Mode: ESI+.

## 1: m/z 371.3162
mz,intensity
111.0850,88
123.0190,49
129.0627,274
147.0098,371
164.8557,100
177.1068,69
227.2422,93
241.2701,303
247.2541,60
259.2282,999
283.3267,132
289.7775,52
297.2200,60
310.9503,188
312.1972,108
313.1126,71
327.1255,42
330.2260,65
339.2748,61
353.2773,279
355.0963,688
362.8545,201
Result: Best ion formula, uncertain: C22H43O4+. Some main peaks are unassigned, so the spectrum may be mixed. It comes off at 47 s.

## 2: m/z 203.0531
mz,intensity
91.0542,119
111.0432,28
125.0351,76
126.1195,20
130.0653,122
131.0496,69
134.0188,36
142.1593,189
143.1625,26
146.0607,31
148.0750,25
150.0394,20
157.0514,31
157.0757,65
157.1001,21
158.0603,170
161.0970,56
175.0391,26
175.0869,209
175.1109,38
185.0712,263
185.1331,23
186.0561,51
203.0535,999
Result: Fragments with one fitting formula: 130.0653 C9H8N+, 125.0351 C5H5N2O2+, 91.0542 C7H7+. Commonly read as 130.0653 (indole methylene), 91.0542 (benzyl or tropylium), though other structures fit. No formula scored well. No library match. It comes off at 164 s.

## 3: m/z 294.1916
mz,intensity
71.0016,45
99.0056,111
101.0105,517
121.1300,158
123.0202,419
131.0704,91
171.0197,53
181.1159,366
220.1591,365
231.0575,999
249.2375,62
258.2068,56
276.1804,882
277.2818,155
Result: Precursor loses H2O to 276.1804. Fragments with one fitting formula: 131.0704 C6H11O3+. No formula scored well. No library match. It comes off at 185 s.

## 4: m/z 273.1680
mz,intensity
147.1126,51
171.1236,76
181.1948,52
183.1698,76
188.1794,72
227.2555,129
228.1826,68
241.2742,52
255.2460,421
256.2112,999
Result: Fragments with one fitting formula: 171.1236 C7H15N4O+. No formula scored well. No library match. It comes off at 256 s.

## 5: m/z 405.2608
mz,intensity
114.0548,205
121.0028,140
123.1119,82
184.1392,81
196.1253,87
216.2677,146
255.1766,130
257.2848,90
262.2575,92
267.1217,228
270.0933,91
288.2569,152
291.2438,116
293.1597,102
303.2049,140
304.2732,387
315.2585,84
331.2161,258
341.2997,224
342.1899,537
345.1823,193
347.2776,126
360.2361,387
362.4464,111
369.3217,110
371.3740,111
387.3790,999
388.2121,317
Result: Fragments with one fitting formula: 114.0548 C5H8NO2+. No formula scored well. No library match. It comes off at 300 s.

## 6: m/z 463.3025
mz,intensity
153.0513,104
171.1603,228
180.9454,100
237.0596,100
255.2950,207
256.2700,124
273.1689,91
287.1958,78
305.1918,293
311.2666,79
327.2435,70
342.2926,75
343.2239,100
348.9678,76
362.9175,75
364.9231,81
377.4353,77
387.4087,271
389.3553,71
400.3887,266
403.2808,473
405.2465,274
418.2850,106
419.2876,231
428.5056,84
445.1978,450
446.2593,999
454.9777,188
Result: Precursor loses C2H4O2 to 403.2808. Fragments with one fitting formula: 171.1603 C8H19N4+. No formula scored well. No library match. It comes off at 306 s.

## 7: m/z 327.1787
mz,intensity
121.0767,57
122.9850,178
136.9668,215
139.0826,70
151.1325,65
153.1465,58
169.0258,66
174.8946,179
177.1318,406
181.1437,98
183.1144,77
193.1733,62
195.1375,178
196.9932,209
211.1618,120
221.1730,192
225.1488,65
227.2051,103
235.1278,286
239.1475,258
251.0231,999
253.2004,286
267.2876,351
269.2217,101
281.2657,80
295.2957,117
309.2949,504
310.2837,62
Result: Precursor loses C5H8O4 to 195.1375. Fragments with one fitting formula: 121.0767 C7H9N2+. No formula scored well. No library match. It comes off at 352 s.

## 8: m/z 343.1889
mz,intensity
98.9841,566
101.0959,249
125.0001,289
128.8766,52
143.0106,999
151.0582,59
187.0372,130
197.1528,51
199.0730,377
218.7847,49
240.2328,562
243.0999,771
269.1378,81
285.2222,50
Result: [M+H]+ of C14H31O7P; best candidate, uncertain: bis(2-butoxyethyl) 2-hydroxyethyl phosphate, CCCCOCCOP(=O)(OCCO)OCCOCCCC. It comes off at 405 s.
Candidates for C14H31O7P [M+H]+, with the chance of each: bis(2-butoxyethyl) 2-hydroxyethyl phosphate, CCCCOCCOP(=O)(OCCO)OCCOCCCC 60% | CCCCOCCOCCOP(=O)(O)OCCOCCCC (in silico) 5% | not listed 35%
Fragment ions: m/z 98.9841 H4O4P+ | m/z 101.0959 C6H13O+ | m/z 125.0001 C2H6O4P+ | m/z 143.0106 C2H8O5P+ | m/z 187.0372 C4H12O6P+ (loss of C10H20O) | m/z 199.0730 C6H16O5P+ (loss of C8H16O2) | m/z 243.0999 C8H20O6P+ (loss of C6H12O)

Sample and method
Sample origin: Homo sapiens
Acquired on: LTQ Orbitrap Velos
Study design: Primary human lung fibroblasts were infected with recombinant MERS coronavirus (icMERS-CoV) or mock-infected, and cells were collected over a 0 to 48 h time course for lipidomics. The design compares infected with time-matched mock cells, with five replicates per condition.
Time: 24 h
Treatment: mock infection (no virus)
Material: primary lung fibroblasts
Method: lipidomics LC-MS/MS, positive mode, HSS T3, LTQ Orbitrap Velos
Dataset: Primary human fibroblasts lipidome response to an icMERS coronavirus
